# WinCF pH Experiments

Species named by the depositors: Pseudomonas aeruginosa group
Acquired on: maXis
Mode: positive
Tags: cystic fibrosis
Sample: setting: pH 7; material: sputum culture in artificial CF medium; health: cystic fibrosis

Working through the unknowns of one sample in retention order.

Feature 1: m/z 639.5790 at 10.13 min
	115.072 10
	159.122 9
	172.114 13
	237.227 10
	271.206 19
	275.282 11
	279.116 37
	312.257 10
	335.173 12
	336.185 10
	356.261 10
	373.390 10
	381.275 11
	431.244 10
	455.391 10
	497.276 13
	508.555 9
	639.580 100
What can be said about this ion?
Tentative composition C40H76N2NaO2+. This ion alone may not settle the call.

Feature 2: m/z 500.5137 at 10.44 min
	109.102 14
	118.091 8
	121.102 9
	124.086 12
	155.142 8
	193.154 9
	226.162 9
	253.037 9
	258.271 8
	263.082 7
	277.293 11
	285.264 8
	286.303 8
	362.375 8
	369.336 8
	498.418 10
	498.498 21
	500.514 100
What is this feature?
Fragments with one fitting formula: 124.086 C6H10N3+, 121.102 C9H13+. No formula scored well. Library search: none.

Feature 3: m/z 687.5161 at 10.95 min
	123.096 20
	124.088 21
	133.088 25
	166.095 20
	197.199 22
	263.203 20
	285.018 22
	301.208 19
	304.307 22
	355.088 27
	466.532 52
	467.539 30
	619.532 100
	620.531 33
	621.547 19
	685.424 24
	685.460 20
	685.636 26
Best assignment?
No formula scored well. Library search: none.

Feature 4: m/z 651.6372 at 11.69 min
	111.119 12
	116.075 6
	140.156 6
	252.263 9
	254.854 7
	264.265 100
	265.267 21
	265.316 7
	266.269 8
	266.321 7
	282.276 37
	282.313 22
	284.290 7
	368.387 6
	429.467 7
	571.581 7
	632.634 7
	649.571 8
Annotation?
Tentative composition C41H83N2O3+. Some main peaks are unassigned, so the spectrum may be mixed.

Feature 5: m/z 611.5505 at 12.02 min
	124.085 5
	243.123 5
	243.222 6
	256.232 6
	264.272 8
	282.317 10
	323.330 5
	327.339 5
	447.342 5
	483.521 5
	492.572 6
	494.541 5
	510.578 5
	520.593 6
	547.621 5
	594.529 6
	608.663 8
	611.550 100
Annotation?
The ion is C38H72N2NaO2+. This ion alone may not settle the call.
